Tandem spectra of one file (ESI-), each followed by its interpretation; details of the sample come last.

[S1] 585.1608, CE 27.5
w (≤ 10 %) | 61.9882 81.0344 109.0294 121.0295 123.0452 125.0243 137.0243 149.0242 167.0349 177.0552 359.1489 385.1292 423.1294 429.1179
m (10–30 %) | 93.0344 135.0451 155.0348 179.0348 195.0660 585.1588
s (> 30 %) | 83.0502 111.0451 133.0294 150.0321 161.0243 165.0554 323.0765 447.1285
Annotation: Ion C29H29O13-, likely [M-H]- of C29H30O13; structure open.
Fragment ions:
  81.0344 C5H5O-
  83.0502 C5H7O-
  93.0344 C6H5O-
  109.0294 C6H5O2-
  111.0451 C6H7O2-
  121.0295 C7H5O2-
  123.0452 C7H7O2-
  125.0243 C6H5O3-
  133.0294 C8H5O2-
  135.0451 C8H7O2-
  137.0243 C7H5O3-
  149.0242 C8H5O3-
  150.0321 C8H6O3-•
  155.0348 C7H7O4-
  161.0243 C9H5O3-
  165.0554 C9H9O3-
  167.0349 C8H7O4-
  177.0552 C10H9O3-
  179.0348 C9H7O4-
  195.0660 C10H11O4-
  323.0765 C15H15O8-
  385.1292 C21H21O7-
  423.1294 C20H23O10-
  429.1179 C22H21O9-
  447.1285 C22H23O10-
  585.1588 precursor

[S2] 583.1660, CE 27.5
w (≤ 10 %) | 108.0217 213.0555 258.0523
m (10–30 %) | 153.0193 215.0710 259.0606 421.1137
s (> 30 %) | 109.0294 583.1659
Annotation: Likely Henryoside, O=C(OCc1ccccc1OC1OC(CO)C(O)C(O)C1O)c1c(O)cccc1OC1OC(CO)C(O)C(O)C1O or a close isomer (C26H32O15, [M-H]-).
Fragment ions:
  109.0294 C6H5O2-
  153.0193 C7H5O4-
  213.0555 C13H9O3-
  215.0710 C13H11O3-
  259.0606 C14H11O5-
  421.1137 C20H21O10-
  583.1659 precursor
Candidates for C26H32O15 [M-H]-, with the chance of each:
  Henryoside, O=C(OCc1ccccc1OC1OC(CO)C(O)C(O)C1O)c1c(O)cccc1OC1OC(CO)C(O)C(O)C1O, p=0.07
  O=C(OCc1ccccc1OC1OC(CO)C(O)C(O)C1O)c1cccc(OC2OC(CO)C(O)C(O)C2O)c1O (in silico), p=0.05
  something else, p=0.88

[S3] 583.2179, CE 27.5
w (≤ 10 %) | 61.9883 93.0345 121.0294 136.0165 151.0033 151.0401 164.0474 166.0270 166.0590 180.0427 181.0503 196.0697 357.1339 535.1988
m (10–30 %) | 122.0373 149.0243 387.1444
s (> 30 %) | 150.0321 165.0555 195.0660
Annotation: Ion C31H35O11-, likely [M-H]- of C31H36O11; structure open.
Fragment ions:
  121.0294 C7H5O2-
  122.0373 C7H6O2-•
  149.0243 C8H5O3-
  150.0321 C8H6O3-•
  151.0401 C8H7O3-
  165.0555 C9H9O3-
  181.0503 C9H9O4-
  195.0660 C10H11O4-
  357.1339 C20H21O6-
  387.1444 C21H23O7-
Candidates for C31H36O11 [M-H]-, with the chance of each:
  Hedyotol C, COc1cc(C(O)C(CO)Oc2c(OC)cc(C3OCC4C(c5ccc(O)c(OC)c5)OCC34)cc2OC)ccc1O, p=0.08
  Ficusesquilignan A, COc1cc(C(O)C(CO)Oc2ccc(C3OCC4C(c5cc(OC)c(O)c(OC)c5)OCC34)cc2OC)ccc1O, p=0.04
  something else, p=0.88

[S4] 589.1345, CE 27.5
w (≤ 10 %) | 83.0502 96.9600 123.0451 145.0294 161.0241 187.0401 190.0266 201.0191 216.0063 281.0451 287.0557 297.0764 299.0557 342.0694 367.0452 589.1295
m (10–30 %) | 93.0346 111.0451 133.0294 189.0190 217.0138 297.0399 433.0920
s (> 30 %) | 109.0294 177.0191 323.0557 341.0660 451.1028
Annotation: Ion C31H25O12-, likely [M-H]- of C31H26O12; structure open.
Fragment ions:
  83.0502 C5H7O-
  93.0346 C6H5O-
  109.0294 C6H5O2-
  111.0451 C6H7O2-
  123.0451 C7H7O2-
  133.0294 C8H5O2-
  145.0294 C9H5O2-
  161.0241 C9H5O3-
  177.0191 C9H5O4-
  187.0401 C11H7O3-
  281.0451 C16H9O5-
  287.0557 C15H11O6-
  297.0399 C16H9O6-
  297.0764 C17H13O5-
  299.0557 C16H11O6-
  323.0557 C18H11O6-
  341.0660 C18H13O7-
  367.0452 C19H11O8-
  433.0920 C24H17O8-
  451.1028 C24H19O9-
  589.1295 precursor

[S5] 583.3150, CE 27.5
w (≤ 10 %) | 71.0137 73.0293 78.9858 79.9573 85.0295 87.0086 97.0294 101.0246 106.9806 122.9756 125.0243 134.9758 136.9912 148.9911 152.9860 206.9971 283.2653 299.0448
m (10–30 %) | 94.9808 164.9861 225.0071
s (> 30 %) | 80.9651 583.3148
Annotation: Tentatively the lipid SQMG 18:0 (C27H52O11S, [M-H]-).
Fragment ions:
  71.0137 C3H3O2-
  78.9858 CH3O2S-
  80.9651 HO3S-
  85.0295 C4H5O2-
  87.0086 C3H3O3-
  94.9808 CH3O3S-
  106.9806 C2H3O3S-
  125.0243 C6H5O3-
  134.9758 C3H3O4S-
  148.9911 C4H5O4S-
  152.9860 C3H5O5S-
  164.9861 C4H5O5S-
  225.0071 C6H9O7S-
  299.0448 C9H15O9S-
  583.3148 precursor

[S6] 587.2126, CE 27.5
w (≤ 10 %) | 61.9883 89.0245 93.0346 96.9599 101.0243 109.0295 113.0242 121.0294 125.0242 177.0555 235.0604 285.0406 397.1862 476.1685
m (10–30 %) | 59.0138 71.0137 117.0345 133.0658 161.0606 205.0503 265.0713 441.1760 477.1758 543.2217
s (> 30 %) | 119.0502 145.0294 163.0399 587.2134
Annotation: Tentative composition C30H35O12-.
Fragment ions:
  59.0138 C2H3O2-
  71.0137 C3H3O2-
  89.0245 C3H5O3-
  101.0243 C4H5O3-
  113.0242 C5H5O3-
  117.0345 C8H5O-
  119.0502 C8H7O-
  125.0242 C6H5O3-
  133.0658 C9H9O-
  145.0294 C9H5O2-
  161.0606 C10H9O2-
  163.0399 C9H7O3-
  177.0555 C10H9O3-
  205.0503 C11H9O4-
  265.0713 C13H13O6-
  285.0406 C15H9O6-
  441.1760 C21H29O10-
  477.1758 C24H29O10-
  587.2134 precursor

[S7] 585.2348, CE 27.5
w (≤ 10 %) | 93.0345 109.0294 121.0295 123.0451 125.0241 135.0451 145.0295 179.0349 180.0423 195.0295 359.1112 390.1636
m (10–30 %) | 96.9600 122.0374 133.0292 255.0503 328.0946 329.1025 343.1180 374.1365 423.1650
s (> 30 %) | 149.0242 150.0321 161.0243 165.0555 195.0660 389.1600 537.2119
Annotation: [M-H]- of C31H38O11; a weak lead is COc1cc(CC2COC(c3cc(OC)c(OC(CO)C(O)c4ccc(O)c(OC)c4)c(OC)c3)C2CO)ccc1O or something close to it.
Fragment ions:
  93.0345 C6H5O-
  109.0294 C6H5O2-
  121.0295 C7H5O2-
  122.0374 C7H6O2-•
  123.0451 C7H7O2-
  125.0241 C6H5O3-
  133.0292 C8H5O2-
  135.0451 C8H7O2-
  145.0295 C9H5O2-
  149.0242 C8H5O3-
  150.0321 C8H6O3-•
  161.0243 C9H5O3-
  165.0555 C9H9O3-
  179.0349 C9H7O4-
  195.0295 C9H7O5-
  195.0660 C10H11O4-
  328.0946 C18H16O6-•
  329.1025 C18H17O6-
  343.1180 C19H19O6-
  374.1365 C20H22O7-•
  389.1600 C21H25O7-
  423.1650 C21H27O9-
  537.2119 C30H33O9- (loss of CH4O2)
Candidates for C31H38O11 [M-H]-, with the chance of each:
  COc1cc(CC2COC(c3cc(OC)c(OC(CO)C(O)c4ccc(O)c(OC)c4)c(OC)c3)C2CO)ccc1O, p=0.21
  COc1cc(C(O)C(CO)Oc2c(OC)cc(C3Oc4c(OC)cc(CCCO)cc4C3CO)cc2OC)ccc1O, p=0.13
  something else, p=0.66

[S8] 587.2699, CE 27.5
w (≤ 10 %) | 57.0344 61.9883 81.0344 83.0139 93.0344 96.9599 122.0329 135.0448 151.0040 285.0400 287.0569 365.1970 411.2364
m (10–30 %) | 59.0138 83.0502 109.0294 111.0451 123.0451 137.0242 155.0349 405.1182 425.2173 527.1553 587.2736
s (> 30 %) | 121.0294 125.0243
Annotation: Mass differences fit C6H10O5 to 425.2173. Fragments with one fitting formula: 59.0138 C2H3O2-.

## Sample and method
Study organism: Salix chienii
Mass spectrometer: Q Exactive
Dataset: Reference metabolome of Salix chienii, several tissues, redundant spectra removed
